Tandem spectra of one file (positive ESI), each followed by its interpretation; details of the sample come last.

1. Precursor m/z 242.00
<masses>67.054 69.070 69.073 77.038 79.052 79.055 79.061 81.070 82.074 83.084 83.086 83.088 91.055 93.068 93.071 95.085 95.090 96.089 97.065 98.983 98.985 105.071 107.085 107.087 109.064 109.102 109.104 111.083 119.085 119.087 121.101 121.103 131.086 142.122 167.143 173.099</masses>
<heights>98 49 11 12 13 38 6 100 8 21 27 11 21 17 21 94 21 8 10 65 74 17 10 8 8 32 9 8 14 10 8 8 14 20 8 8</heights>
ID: No confident formula. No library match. RT = 13.0 min

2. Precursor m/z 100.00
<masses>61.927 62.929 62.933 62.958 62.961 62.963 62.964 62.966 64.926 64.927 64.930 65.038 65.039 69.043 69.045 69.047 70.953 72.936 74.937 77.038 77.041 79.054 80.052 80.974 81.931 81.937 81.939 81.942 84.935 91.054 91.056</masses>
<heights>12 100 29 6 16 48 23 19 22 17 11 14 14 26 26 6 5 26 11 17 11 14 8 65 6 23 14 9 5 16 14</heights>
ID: No confident formula. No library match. RT = 13.1 min

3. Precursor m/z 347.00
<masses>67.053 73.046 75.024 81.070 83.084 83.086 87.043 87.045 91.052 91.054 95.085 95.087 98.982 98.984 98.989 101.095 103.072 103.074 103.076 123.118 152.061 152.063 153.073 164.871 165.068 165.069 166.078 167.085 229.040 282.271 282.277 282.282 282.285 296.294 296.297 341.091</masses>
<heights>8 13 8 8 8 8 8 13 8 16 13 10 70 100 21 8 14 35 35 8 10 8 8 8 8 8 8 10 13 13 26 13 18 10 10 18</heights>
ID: Fragments with one fitting formula: 91.054 C7H7+, 81.070 C6H9+. No confident formula. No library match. RT = 13.1 min

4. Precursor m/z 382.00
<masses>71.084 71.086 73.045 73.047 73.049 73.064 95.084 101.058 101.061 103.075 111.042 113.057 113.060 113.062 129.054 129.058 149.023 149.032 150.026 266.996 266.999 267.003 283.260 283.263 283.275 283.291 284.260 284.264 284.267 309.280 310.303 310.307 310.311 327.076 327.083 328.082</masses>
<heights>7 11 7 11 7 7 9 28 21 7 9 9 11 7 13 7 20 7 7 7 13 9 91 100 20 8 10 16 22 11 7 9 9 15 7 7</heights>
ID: Fragments with one fitting formula: 113.060 C6H9O2+, 71.086 C5H11+. No confident formula. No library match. RT = 13.1 min

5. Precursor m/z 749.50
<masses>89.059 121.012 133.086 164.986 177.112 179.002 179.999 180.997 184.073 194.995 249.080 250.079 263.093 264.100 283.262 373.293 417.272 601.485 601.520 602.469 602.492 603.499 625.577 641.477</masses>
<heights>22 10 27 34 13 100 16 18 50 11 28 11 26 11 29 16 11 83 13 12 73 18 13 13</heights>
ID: Fragments with one fitting formula: 133.086 C6H13O3+, 89.059 C4H9O2+. No confident formula. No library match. RT = 13.3 min

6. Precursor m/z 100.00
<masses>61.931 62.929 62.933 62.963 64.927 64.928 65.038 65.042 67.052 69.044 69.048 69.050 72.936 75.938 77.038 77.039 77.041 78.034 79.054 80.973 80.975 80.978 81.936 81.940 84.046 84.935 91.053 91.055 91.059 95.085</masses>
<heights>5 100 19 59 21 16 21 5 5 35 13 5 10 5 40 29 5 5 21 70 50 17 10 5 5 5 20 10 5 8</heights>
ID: No confident formula. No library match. RT = 13.4 min

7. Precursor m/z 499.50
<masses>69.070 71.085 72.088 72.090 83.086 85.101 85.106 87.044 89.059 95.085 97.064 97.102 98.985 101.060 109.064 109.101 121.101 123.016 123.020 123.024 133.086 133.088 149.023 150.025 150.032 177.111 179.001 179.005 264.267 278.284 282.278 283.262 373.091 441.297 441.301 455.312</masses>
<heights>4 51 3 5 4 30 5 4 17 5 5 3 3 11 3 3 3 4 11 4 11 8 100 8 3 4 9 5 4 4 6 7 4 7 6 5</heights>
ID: Fragments with one fitting formula: 133.086 C6H13O3+, 101.060 C5H9O2+, 85.101 C6H13+. No confident formula. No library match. RT = 13.4 min

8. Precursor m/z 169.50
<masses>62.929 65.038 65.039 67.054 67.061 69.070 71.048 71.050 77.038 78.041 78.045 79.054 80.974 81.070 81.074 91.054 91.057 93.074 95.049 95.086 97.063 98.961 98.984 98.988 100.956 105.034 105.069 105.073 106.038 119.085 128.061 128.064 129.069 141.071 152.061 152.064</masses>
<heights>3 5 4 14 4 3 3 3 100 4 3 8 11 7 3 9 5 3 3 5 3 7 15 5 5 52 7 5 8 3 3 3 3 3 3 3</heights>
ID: No confident formula. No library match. RT = 13.5 min

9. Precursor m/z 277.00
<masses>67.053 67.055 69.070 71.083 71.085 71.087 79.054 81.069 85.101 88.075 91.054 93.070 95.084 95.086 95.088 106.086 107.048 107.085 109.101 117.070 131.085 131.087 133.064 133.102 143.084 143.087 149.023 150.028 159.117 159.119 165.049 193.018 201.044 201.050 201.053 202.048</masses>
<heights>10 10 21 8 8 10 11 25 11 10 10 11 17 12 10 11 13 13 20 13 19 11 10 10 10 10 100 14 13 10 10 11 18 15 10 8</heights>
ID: Fragments with one fitting formula: 149.023 C8H5O3+, 93.070 C7H9+, 91.054 C7H7+, 79.054 C6H7+, 69.070 C5H9+. No confident formula. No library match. RT = 13.5 min

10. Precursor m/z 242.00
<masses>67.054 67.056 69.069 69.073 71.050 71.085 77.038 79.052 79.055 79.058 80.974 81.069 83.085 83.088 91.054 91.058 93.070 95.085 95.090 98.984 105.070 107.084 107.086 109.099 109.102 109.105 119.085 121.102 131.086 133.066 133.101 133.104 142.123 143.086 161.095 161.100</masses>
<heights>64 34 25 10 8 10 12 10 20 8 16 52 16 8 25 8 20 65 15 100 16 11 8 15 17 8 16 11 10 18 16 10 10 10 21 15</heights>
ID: No confident formula. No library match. RT = 13.6 min

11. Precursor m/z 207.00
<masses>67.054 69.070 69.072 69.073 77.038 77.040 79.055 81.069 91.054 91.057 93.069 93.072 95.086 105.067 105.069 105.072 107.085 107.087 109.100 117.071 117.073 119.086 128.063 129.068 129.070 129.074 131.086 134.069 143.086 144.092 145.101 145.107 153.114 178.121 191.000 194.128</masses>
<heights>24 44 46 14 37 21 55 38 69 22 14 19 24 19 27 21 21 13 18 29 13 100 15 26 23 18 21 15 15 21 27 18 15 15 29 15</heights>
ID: No confident formula. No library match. RT = 13.6 min

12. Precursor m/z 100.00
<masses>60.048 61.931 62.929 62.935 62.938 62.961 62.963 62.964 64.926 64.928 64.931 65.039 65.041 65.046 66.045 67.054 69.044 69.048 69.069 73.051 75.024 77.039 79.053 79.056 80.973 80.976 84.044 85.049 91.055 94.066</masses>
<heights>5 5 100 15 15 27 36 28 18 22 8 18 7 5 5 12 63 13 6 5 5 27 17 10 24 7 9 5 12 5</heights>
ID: No confident formula. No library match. RT = 13.8 min

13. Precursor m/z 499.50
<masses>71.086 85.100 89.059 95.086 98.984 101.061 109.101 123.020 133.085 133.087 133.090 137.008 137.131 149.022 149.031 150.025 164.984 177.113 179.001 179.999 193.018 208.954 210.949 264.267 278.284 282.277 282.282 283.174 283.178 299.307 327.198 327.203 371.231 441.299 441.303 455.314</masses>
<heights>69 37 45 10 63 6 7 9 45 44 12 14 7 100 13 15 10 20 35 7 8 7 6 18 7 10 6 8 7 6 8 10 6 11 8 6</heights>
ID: Fragments with one fitting formula: 109.101 C8H13+, 95.086 C7H11+, 71.086 C5H11+. No confident formula. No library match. RT = 13.8 min

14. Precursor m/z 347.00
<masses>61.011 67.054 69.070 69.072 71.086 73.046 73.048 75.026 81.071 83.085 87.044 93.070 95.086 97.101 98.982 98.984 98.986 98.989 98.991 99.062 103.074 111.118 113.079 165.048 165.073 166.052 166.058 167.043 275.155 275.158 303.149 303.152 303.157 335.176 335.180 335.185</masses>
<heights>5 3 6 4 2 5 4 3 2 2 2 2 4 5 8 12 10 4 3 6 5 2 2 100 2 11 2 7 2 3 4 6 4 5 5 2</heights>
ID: Fragments with one fitting formula: 69.070 C5H9+. No confident formula. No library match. RT = 13.9 min

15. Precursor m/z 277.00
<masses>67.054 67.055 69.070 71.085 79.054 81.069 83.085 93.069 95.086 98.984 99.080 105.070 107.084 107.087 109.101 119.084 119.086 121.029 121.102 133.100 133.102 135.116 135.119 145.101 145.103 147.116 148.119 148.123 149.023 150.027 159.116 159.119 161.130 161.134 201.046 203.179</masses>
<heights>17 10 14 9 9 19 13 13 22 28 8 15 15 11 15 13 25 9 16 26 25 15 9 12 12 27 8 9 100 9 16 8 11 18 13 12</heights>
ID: Fragments with one fitting formula: 79.054 C6H7+, 69.070 C5H9+. No confident formula. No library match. RT = 14.0 min

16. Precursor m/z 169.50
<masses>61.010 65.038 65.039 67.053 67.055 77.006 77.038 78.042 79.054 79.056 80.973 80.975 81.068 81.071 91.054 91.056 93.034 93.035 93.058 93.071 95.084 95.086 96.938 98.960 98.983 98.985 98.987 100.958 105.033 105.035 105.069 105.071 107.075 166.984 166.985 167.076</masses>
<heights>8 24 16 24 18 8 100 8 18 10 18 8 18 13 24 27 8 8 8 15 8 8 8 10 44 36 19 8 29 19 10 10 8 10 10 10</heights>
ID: No confident formula. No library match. RT = 14.0 min

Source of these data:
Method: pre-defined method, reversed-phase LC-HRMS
Run type: blank
MassIVE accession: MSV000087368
